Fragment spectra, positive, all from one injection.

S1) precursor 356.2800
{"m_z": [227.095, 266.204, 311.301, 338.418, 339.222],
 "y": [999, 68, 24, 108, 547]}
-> Composition C20H38NO4+; not identified further. This scan alone may not settle the call. Some main peaks are unassigned, so the spectrum may be mixed. tR 16.8 min.

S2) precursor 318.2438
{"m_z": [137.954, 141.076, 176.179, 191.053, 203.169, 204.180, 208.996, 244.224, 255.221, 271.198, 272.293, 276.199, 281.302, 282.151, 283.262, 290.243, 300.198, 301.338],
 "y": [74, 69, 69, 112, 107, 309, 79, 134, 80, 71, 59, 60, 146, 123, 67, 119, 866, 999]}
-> Composition C18H33NNaO2+; not identified further. Another ion of the same compound would help confirm this. tR 16.6 min.

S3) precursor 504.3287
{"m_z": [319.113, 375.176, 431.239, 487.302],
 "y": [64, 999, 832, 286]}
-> Tentative composition C29H47NO4P+. Estimated probability 0.59. tR 18.1 min.
Peaks:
  487.302 = C29H44O4P+ loss of NH3
  431.239 = C25H36O4P+ loss of C4H11N
  375.176 = C21H28O4P+
  319.113 = C17H20O4P+
Structure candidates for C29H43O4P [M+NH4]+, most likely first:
  47% CC(C)(C)c1cc2c(c(C(C)(C)C)c1)OP(=O)(O)Oc1c(cc(C(C)(C)C)cc1C(C)(C)C)C2
  53% other

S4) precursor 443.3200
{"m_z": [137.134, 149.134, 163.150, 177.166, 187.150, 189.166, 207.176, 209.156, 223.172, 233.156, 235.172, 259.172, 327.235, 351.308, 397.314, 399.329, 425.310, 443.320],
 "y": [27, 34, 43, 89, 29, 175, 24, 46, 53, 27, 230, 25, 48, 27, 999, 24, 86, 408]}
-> C28H43O4+; most likely C28H42O4 as [M+H]+. No structure assigned. Estimated probability 0.76. tR 16.9 min.
Peaks:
  443.320 = C28H43O4+ (precursor)
  425.310 = C28H41O3+ loss of H2O
  397.314 = C27H41O2+ loss of CH2O2
  327.235 = C22H31O2+
  235.172 = C15H23O2+
  223.172 = C14H23O2+
  209.156 = C13H21O2+
  189.166 = C14H21+
  177.166 = C13H21+
  163.150 = C12H19+

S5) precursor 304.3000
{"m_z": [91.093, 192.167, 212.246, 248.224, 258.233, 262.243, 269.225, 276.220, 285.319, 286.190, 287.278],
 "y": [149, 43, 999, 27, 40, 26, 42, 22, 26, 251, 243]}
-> Tentative composition C21H38N+. This scan alone may not settle the call. tR 16.5 min.

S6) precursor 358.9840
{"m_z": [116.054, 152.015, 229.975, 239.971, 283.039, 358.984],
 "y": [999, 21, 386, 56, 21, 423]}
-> Probably not a sample metabolite as such: aluminium adduct ion, AlC15H8O7S+. Estimated probability 0.62. tR 17.6 min.

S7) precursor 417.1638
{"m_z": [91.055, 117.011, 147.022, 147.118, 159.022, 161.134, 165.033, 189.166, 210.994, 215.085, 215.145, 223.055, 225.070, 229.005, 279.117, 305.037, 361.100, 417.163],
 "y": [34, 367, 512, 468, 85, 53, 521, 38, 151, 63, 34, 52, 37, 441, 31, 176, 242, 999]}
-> Tentative composition C19H31O6P2+. Estimated probability 0.81. tR 15.8 min.
Peaks:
  417.163 = C19H31O6P2+ (precursor)
  361.100 = C15H23O6P2+ loss of C4H8
  305.037 = C11H15O6P2+
  215.145 = C15H19O+
  189.166 = C14H21+
  161.134 = C12H17+
  159.022 = C6H8O3P+
  147.118 = C11H15+
  147.022 = C5H8O3P+
  91.055 = C7H7+

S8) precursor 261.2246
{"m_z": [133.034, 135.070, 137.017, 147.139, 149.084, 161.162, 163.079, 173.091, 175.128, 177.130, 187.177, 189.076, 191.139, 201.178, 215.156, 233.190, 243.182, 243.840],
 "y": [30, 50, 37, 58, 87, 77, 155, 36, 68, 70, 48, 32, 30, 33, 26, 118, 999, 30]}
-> Tentative composition C18H29O+. May be an in-source fragment. Some main peaks are unassigned, so the spectrum may be mixed. tR 16.4 min.

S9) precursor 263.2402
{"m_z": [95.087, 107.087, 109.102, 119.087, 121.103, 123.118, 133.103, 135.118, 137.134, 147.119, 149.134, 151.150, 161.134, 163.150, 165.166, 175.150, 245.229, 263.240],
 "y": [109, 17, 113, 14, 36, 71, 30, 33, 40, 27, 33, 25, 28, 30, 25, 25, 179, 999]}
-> C18H31O+; most likely C18H32O2 as [M+H-H2O]+. No structure assigned. Estimated probability 0.82. tR 15.4 min.
Peaks:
  263.240 = C18H31O+ (precursor)
  245.229 = C18H29+ loss of H2O
  175.150 = C13H19+ loss of C5H12O
  165.166 = C12H21+ loss of C6H10O
  163.150 = C12H19+
  161.134 = C12H17+
  151.150 = C11H19+
  149.134 = C11H17+
  147.119 = C11H15+
  137.134 = C10H17+
  135.118 = C10H15+
  133.103 = C10H13+
  123.118 = C9H15+
  121.103 = C9H13+
  119.087 = C9H11+
  109.102 = C8H13+
  107.087 = C8H11+
  95.087 = C7H11+

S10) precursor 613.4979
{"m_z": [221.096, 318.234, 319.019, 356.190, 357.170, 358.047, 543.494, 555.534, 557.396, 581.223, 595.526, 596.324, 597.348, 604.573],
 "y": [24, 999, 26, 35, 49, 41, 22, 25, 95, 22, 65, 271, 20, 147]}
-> Tentative composition C36H66N2NaO4+. Another ion of the same compound would help confirm this. Estimated probability 0.68. tR 14.9 min.

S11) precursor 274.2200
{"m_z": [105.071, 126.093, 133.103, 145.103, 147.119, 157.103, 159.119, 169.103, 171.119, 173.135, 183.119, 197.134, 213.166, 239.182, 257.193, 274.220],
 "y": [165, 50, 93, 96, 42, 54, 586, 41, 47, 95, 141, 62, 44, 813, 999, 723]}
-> Tentative composition C18H28NO+. Estimated probability 0.81. tR 14.7 min.
Peaks:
  274.220 = C18H28NO+ (precursor)
  257.193 = C18H25O+ loss of NH3
  239.182 = C18H23+ loss of H2O + NH3
  213.166 = C16H21+ loss of C2H7NO
  197.134 = C15H17+ loss of C3H11NO
  173.135 = C13H17+
  171.119 = C13H15+
  159.119 = C12H15+
  157.103 = C12H13+
  147.119 = C11H15+
  145.103 = C11H13+
  133.103 = C10H13+
  126.093 = C7H12NO+
  105.071 = C8H9+

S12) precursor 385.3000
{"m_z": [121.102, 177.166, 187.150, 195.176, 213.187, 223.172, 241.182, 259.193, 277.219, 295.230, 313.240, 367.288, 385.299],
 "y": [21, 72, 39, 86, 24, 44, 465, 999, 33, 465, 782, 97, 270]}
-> Tentative composition C22H41O5+. Estimated probability 0.64. tR 15.9 min.
Peaks:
  385.299 = C22H41O5+ (precursor)
  367.288 = C22H39O4+ loss of H2O
  313.240 = C18H33O4+ loss of C4H8O
  295.230 = C18H31O3+ loss of C4H10O2
  259.193 = C14H27O4+
  241.182 = C14H25O3+
  223.172 = C14H23O2+
  195.176 = C13H23O+
  177.166 = C13H21+
Structure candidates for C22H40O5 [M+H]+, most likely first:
  13% O=C1CCCCCCCCCCCCC(=O)OCCCCOCCCCO1 (in silico)
  87% other

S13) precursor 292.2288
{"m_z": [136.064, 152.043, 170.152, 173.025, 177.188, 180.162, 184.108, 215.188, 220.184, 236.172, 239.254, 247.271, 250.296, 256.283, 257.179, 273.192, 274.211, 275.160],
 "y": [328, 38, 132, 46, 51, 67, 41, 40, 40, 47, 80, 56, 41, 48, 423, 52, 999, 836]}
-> Tentative composition C16H31NNaO2+. Another ion of the same compound would help confirm this. Some main peaks are unassigned, so the spectrum may be mixed. tR 16.6 min.

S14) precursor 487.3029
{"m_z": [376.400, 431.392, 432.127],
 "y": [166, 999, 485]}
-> Tentative composition C29H44O4P+. This scan alone may not settle the call. Some main peaks are unassigned, so the spectrum may be mixed. tR 17.0 min.

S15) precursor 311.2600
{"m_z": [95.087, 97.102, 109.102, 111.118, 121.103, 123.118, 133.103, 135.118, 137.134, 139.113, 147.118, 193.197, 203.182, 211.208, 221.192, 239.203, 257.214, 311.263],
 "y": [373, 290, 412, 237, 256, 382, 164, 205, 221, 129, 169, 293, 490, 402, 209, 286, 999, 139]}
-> Tentative composition C19H35O3+. Estimated probability 0.63. tR 16.1 min.
Peaks:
  311.263 = C19H35O3+ (precursor)
  257.214 = C15H29O3+ loss of C4H6
  239.203 = C15H27O2+ loss of C4H8O
  221.192 = C15H25O+ loss of C4H10O2
  211.208 = C14H27O+
  193.197 = C14H25+
  147.118 = C11H15+
  139.113 = C9H15O+
  137.134 = C10H17+
  135.118 = C10H15+
  133.103 = C10H13+
  123.118 = C9H15+
  121.103 = C9H13+
  111.118 = C8H15+
  109.102 = C8H13+
  97.102 = C7H13+
  95.087 = C7H11+

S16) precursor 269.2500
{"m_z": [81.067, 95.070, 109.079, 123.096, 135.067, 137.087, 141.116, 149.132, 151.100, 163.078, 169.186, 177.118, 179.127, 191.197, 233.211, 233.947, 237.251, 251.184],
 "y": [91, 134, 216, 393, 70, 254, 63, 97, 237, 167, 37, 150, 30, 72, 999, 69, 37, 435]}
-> Composition C17H33O2+; not identified further. This scan alone may not settle the call. Some main peaks are unassigned, so the spectrum may be mixed. tR 16.8 min.

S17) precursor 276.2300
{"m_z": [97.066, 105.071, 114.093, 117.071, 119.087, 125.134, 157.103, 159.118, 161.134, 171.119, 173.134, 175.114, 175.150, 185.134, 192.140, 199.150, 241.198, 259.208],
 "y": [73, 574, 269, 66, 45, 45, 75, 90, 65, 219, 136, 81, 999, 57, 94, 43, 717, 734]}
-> C18H30NO+; most likely C18H29NO as [M+H]+. No structure assigned. Estimated probability 0.75. tR 18.0 min.
Peaks:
  259.208 = C18H27O+ loss of NH3
  241.198 = C18H25+ loss of H2O + NH3
  199.150 = C15H19+ loss of C3H11NO
  192.140 = C12H18NO+ loss of C6H12
  175.150 = C13H19+
  175.114 = C12H15O+
  173.134 = C13H17+
  161.134 = C12H17+
  159.118 = C12H15+
  125.134 = C9H17+
  119.087 = C9H11+
  117.071 = C9H9+
  114.093 = C6H12NO+
  105.071 = C8H9+
  97.066 = C6H9O+

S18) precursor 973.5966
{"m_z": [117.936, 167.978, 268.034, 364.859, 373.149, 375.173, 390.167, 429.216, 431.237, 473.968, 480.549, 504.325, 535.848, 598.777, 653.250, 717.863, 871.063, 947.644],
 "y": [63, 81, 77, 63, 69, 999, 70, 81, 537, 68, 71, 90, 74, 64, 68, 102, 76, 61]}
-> C58H87O8P2+; most likely C29H43O4P as [2M+H]+. No structure assigned. Another ion of the same compound would help confirm this. Estimated probability 0.73. tR 17.1 min.
Peaks:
  653.250 = C35H43O8P2+

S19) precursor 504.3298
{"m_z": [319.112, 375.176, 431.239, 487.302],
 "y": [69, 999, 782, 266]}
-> Tentative composition C29H47NO4P+. Estimated probability 0.59. tR 17.0 min.
Peaks:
  487.302 = C29H44O4P+ loss of NH3
  431.239 = C25H36O4P+ loss of C4H11N
  375.176 = C21H28O4P+
  319.112 = C17H20O4P+
Structure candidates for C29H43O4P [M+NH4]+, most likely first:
  47% CC(C)(C)c1cc2c(c(C(C)(C)C)c1)OP(=O)(O)Oc1c(cc(C(C)(C)C)cc1C(C)(C)C)C2
  53% other

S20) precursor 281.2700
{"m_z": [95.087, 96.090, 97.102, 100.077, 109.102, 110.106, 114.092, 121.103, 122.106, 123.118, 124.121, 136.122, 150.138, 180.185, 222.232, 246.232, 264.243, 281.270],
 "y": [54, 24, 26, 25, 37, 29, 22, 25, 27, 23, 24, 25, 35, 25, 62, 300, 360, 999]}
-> Composition C18H34NO+; not identified further. What was isolated is the M+1 isotope of that ion. tR 15.3 min.

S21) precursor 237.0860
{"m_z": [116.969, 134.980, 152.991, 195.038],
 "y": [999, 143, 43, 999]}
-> Probably not a sample metabolite as such: calcium adduct ion, CaC8H21O3S+. This scan alone may not settle the call. Estimated probability 0.73. tR 16.1 min.

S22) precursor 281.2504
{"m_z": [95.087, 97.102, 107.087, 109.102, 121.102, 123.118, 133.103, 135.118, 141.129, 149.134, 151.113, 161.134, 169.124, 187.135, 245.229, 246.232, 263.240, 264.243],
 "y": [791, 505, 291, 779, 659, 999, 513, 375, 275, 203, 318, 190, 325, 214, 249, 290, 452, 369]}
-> Tentative composition C18H33O2+. This scan alone may not settle the call. Estimated probability 0.80. tR 18.1 min.
Peaks:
  263.240 = C18H31O+ loss of H2O
  245.229 = C18H29+ loss of 2 H2O
  169.124 = C10H17O2+
  151.113 = C10H15O+
  149.134 = C11H17+
  141.129 = C9H17O+
  135.118 = C10H15+
  133.103 = C10H13+
  123.118 = C9H15+
  121.102 = C9H13+
  109.102 = C8H13+
  107.087 = C8H11+
  97.102 = C7H13+
  95.087 = C7H11+

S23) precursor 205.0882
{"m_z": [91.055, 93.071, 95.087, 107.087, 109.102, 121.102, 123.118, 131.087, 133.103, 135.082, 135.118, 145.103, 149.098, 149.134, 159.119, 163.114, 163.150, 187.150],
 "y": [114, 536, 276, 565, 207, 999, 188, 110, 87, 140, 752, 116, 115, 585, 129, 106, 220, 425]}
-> Tentative composition C12H13O3+. This scan alone may not settle the call. tR 15.3 min.

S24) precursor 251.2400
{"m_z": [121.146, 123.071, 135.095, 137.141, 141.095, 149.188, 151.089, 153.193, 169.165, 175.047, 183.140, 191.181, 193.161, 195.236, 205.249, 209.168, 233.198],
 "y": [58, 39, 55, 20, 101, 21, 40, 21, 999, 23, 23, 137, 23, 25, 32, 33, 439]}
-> Composition C17H31O+; not identified further. This scan alone may not settle the call. Some main peaks are unassigned, so the spectrum may be mixed. tR 14.9 min.

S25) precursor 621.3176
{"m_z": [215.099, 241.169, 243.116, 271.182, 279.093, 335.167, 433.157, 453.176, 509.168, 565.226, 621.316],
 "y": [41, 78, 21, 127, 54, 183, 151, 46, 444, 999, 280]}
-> Composition C33H51O7P2+; not identified further. This scan alone may not settle the call. Some main peaks are unassigned, so the spectrum may be mixed. tR 15.6 min.

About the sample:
Sample origin: Mus musculus
Acquired on: LTQ Orbitrap Velos
Preparation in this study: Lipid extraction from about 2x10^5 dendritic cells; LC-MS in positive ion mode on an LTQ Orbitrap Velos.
Material: dendritic cells
Time: 0 h
Treatment: untreated
Method: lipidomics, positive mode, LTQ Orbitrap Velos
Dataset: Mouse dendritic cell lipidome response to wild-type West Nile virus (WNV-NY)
Tags: omics, proteomics, West Nile virus
Repository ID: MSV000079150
